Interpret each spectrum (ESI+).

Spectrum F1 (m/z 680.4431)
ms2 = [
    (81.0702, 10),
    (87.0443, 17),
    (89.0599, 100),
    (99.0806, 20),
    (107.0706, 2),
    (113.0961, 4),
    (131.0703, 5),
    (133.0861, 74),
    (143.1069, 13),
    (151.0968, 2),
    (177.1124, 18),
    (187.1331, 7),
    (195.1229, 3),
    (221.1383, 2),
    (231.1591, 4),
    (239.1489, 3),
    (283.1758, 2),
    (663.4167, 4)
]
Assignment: Peaks explained: 133.0861 C6H13O3+, 99.0806 C6H11O+, 89.0599 C4H9O2+. [M+NH4]+ of C30H62O15; a weak lead is OCCOCCOCCOCCOCCOCCOCCCCOCCOCCOCCOCCOCCOCCOCCO or something close to it. Class: Organooxygen compounds. Confidence 0.52. Eluted at 5.5 min.
Chance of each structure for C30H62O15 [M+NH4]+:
CCOCCOCCOCCOCCOCCOCCOCCOCCOCCOCCOCCOCCOCCOCCO 0.30
OCCOCCOCCOCCOCCOCCOCCCCOCCOCCOCCOCCOCCOCCOCCO 0.17
other 0.53

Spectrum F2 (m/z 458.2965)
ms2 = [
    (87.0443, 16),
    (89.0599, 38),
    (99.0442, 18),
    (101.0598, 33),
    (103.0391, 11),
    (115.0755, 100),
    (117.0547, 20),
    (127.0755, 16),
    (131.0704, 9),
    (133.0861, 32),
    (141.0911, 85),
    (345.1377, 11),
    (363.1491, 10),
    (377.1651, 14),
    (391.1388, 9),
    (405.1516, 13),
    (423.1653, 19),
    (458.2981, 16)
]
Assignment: C20H44NO10+; most likely C20H40O10 as [M+NH4]+. No structure assigned. Confidence 0.80. Eluted at 5.5 min.

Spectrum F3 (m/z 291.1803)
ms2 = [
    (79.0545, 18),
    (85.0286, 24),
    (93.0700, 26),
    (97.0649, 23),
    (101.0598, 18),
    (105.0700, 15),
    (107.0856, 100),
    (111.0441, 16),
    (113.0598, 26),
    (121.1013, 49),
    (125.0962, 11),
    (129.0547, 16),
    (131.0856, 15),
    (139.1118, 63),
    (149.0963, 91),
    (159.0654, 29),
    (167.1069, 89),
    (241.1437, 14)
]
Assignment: C14H27O6+; most likely C14H26O6 as [M+H]+. No structure assigned. Confidence 0.88. Eluted at 5.5 min.

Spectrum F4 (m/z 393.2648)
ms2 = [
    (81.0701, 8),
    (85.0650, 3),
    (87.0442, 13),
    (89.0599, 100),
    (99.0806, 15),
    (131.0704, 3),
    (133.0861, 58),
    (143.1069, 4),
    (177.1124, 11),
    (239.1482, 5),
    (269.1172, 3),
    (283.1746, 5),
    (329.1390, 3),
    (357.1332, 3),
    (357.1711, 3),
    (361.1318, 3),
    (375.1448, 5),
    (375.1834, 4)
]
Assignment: Fragments: 99.0806 C6H11O+, 87.0442 C4H7O2+. Best ion formula, uncertain: C23H37O5+. Confidence 0.70. Eluted at 5.6 min.

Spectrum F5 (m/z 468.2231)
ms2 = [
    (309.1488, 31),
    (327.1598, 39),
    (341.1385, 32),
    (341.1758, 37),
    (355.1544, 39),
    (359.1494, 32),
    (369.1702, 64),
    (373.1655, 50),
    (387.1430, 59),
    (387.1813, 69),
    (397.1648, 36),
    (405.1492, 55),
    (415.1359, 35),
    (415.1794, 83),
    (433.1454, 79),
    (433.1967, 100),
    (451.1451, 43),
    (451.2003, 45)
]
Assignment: Main product ions: 387.1813 C22H27O6+, 369.1702 C22H25O5+. C23H34NO9+; most likely C23H30O9 as [M+NH4]+. No structure assigned. Eluted at 5.7 min.

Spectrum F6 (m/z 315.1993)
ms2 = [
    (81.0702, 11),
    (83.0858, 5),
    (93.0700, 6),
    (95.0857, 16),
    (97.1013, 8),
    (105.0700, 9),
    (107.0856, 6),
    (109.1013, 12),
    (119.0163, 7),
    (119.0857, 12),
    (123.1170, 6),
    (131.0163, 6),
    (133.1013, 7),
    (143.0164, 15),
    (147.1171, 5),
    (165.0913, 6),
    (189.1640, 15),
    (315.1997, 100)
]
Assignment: Fragments with one fitting formula: 109.1013 C8H13+, 105.0700 C8H9+, 97.1013 C7H13+, 95.0857 C7H11+, 81.0702 C6H9+. Tentative formulas, best first: C17H31O3S+ (100% of fragment height). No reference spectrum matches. Eluted at 5.7 min.

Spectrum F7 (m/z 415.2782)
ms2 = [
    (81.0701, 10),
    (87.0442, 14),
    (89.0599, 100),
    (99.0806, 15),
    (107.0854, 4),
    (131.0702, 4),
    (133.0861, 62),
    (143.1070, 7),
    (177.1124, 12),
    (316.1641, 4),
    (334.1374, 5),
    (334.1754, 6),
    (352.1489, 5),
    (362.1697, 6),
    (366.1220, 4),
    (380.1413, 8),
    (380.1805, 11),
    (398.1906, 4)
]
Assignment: Fragments with one fitting formula: 133.0861 C6H13O3+, 99.0806 C6H11O+, 89.0599 C4H9O2+, 87.0442 C4H7O2+, 81.0701 C6H9+. Possible markers: 133.0861 (polyethylene glycol unit), 89.0599 (polyethylene glycol unit). No confident formula. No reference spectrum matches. Eluted at 5.7 min.

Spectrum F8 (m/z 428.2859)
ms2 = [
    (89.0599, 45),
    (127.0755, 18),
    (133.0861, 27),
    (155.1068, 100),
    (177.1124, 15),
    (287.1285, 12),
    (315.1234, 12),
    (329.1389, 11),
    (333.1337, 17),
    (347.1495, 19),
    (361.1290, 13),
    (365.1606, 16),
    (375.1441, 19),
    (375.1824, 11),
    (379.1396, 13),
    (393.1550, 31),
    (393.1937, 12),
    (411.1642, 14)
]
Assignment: Main product ions: 155.1068 C9H15O2+, 133.0861 C6H13O3+, 127.0755 C7H11O2+, 89.0599 C4H9O2+. C19H42NO9+; most likely C19H38O9 as [M+NH4]+. No structure assigned. Confidence 0.83. Eluted at 5.8 min.

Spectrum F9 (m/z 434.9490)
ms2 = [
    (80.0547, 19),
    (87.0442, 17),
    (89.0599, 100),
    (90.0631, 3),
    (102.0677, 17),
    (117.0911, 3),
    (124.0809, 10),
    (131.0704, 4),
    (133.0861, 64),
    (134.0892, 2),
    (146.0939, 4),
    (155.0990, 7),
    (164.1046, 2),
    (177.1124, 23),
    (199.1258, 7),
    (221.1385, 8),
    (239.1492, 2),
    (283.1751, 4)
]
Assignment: Fragments with one fitting formula: 133.0861 C6H13O3+, 89.0599 C4H9O2+, 87.0442 C4H7O2+. Possible markers: 133.0861 (polyethylene glycol unit), 89.0599 (polyethylene glycol unit). No confident formula. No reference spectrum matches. Eluted at 5.8 min.

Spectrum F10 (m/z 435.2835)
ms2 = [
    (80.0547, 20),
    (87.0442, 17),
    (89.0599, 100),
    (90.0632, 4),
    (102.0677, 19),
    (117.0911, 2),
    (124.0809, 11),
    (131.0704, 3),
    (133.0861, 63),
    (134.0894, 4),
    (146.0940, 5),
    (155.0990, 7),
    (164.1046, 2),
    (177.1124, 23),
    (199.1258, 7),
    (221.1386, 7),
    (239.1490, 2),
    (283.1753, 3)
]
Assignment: Fragments with one fitting formula: 133.0861 C6H13O3+, 89.0599 C4H9O2+, 87.0442 C4H7O2+. Possible markers: 133.0861 (polyethylene glycol unit), 89.0599 (polyethylene glycol unit). No confident formula. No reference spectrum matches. Eluted at 5.8 min.

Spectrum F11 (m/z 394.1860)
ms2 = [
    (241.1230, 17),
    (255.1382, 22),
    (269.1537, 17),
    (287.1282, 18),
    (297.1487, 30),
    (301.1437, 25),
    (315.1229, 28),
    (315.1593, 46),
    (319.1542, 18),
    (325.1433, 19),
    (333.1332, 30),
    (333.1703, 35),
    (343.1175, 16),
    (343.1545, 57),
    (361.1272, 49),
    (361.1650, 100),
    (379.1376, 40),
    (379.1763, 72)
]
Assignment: Losses from the precursor: C2H5NO2 to 319.1542. Best ion formula, uncertain: C20H28NO7+. Confidence 0.80. Eluted at 5.8 min.

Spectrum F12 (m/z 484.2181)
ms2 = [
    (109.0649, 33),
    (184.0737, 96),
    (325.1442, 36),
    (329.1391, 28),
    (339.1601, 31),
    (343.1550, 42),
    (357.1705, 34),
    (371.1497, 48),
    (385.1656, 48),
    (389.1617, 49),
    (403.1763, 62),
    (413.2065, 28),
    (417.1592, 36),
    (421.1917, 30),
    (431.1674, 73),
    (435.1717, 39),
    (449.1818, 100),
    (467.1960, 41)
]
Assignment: Losses from the precursor: H2O + NH3 to 449.1818. Fragments with one fitting formula: 109.0649 C7H9O+. No confident formula. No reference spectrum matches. Eluted at 5.8 min.

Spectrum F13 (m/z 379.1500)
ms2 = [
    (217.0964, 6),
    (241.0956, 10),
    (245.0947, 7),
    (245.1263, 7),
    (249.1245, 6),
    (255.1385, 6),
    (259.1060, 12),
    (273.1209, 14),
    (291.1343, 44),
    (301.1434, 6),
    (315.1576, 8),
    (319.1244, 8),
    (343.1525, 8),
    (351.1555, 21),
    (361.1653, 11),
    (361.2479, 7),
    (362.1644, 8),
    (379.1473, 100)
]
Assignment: Losses from the precursor: CO to 351.1555, C6H10O5 to 217.0964. No confident formula. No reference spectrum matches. Eluted at 5.9 min.

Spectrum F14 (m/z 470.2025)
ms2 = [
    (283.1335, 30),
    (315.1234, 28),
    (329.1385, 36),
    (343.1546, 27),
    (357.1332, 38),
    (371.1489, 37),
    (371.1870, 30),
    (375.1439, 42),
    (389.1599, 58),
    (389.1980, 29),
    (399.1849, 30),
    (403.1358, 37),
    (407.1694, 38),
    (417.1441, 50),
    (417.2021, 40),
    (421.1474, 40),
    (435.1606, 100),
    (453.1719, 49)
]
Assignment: C22H32NO10+; most likely C22H28O10 as [M+NH4]+. No structure assigned. Confidence 0.93. Eluted at 5.9 min.

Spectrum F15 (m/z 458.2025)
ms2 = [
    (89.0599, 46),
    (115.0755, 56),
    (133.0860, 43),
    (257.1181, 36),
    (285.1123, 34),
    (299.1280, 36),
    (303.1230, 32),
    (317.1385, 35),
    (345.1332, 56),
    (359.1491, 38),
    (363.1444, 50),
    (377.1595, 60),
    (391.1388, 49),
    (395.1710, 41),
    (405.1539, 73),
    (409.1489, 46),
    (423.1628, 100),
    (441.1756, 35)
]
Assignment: Losses from the precursor: NH3 to 441.1756. C21H32NO10+; most likely C21H28O10 as [M+NH4]+. No structure assigned. Confidence 0.96. Eluted at 5.9 min.

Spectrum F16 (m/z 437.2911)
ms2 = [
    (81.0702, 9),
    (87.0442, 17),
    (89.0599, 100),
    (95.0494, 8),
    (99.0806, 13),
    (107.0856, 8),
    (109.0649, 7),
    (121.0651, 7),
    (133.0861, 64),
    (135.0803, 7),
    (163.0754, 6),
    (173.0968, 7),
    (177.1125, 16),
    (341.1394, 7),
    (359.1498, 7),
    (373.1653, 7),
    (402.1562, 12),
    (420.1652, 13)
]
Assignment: Fragments with one fitting formula: 133.0861 C6H13O3+, 99.0806 C6H11O+, 89.0599 C4H9O2+, 87.0442 C4H7O2+, 81.0702 C6H9+. Possible markers: 133.0861 (polyethylene glycol unit), 89.0599 (polyethylene glycol unit). Tentative formulas, best first: C25H41O6+ (79% of fragment height). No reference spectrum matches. Eluted at 5.9 min.

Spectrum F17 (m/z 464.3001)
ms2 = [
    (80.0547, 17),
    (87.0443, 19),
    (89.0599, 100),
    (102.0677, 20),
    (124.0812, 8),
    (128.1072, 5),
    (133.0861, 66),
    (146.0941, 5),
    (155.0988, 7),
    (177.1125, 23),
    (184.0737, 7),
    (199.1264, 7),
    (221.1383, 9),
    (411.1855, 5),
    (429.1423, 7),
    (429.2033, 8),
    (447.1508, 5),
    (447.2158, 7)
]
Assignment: Fragments with one fitting formula: 133.0861 C6H13O3+, 128.1072 C7H14NO+, 89.0599 C4H9O2+, 87.0443 C4H7O2+. Possible markers: 133.0861 (polyethylene glycol unit), 89.0599 (polyethylene glycol unit). Tentative formulas, best first: C26H42NO6+ (62% of fragment height). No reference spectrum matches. Eluted at 5.9 min.

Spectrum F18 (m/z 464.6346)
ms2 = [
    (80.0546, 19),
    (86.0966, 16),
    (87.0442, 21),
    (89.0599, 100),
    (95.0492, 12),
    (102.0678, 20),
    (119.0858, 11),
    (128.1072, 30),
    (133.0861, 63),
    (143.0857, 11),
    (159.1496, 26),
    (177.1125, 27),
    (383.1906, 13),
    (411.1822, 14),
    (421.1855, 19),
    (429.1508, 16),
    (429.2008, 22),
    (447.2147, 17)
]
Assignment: Fragments with one fitting formula: 159.1496 C8H19N2O+, 133.0861 C6H13O3+, 128.1072 C7H14NO+, 89.0599 C4H9O2+, 87.0442 C4H7O2+. Possible markers: 133.0861 (polyethylene glycol unit), 89.0599 (polyethylene glycol unit). No confident formula. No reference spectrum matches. Eluted at 5.9 min.

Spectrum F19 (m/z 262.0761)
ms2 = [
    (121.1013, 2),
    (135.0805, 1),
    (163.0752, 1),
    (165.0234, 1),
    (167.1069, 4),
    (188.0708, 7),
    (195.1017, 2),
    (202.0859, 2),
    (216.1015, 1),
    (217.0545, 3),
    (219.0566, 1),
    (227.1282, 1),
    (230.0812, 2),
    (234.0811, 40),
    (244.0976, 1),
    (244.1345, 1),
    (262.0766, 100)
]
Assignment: Reads as metal adduct ion. Confidence 0.50. Eluted at 6.0 min.

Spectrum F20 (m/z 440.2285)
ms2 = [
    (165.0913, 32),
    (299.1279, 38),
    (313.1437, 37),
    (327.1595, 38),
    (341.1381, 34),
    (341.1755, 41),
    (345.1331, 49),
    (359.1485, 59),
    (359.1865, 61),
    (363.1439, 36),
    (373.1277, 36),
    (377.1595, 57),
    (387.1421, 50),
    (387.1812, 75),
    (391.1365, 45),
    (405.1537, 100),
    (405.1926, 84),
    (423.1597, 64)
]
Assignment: Losses from the precursor: H2O + NH3 to 405.1926. C22H34NO8+; most likely C22H30O8 as [M+NH4]+. No structure assigned. Confidence 0.93. Eluted at 6.0 min.

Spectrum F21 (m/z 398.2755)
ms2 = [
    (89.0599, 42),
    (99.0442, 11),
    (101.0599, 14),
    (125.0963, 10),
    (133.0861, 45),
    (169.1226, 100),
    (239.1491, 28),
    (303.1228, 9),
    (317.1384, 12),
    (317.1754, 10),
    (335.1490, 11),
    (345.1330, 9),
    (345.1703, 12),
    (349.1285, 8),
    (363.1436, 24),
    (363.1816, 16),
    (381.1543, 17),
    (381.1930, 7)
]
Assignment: C18H40NO8+; most likely C18H36O8 as [M+NH4]+. No structure assigned. Class: Fatty Acyls. This scan alone may not settle the call. Confidence 0.91. Eluted at 6.0 min.

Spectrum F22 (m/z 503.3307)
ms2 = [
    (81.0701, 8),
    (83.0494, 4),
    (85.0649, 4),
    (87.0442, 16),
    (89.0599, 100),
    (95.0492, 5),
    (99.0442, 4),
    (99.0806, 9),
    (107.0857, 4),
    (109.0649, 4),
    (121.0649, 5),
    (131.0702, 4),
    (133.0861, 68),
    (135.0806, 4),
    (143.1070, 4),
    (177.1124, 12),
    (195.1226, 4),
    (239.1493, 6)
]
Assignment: Fragments with one fitting formula: 133.0861 C6H13O3+, 99.0806 C6H11O+, 89.0599 C4H9O2+, 87.0442 C4H7O2+, 81.0701 C6H9+. Possible markers: 133.0861 (polyethylene glycol unit), 89.0599 (polyethylene glycol unit). No confident formula. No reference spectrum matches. Eluted at 6.1 min.

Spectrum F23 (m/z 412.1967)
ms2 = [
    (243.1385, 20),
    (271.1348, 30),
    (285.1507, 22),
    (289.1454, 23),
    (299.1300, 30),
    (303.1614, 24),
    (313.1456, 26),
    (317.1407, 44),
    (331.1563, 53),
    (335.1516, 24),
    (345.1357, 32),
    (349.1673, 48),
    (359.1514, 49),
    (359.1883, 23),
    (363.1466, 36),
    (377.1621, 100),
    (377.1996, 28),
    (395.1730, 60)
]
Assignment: Composition C20H30NO8+; not identified further. This scan alone may not settle the call. Eluted at 6.3 min.

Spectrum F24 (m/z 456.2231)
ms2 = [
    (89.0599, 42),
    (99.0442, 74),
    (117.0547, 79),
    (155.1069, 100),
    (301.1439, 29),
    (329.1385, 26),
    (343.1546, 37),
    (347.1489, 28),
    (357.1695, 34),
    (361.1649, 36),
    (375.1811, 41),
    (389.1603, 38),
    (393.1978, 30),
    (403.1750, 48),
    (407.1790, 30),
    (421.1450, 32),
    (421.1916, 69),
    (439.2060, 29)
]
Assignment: C22H34NO9+; most likely C22H30O9 as [M+NH4]+. No structure assigned. Confidence 0.88. Eluted at 6.4 min.

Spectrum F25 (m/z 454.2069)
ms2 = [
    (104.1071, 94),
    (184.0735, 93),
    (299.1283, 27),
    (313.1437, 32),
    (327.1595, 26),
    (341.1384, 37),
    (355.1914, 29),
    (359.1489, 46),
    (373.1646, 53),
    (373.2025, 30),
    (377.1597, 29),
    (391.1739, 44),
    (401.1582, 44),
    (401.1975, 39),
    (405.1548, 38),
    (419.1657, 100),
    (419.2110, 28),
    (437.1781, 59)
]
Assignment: Fragments with one fitting formula: 104.1071 C5H14NO+. Possible markers: 104.1071 (choline). No confident formula. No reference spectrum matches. Eluted at 6.4 min.

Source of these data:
Source given for the study: Ocean Environmental Samples
Mass spectrometer: Q Exactive
Run details: method: Q Exactive
Dataset: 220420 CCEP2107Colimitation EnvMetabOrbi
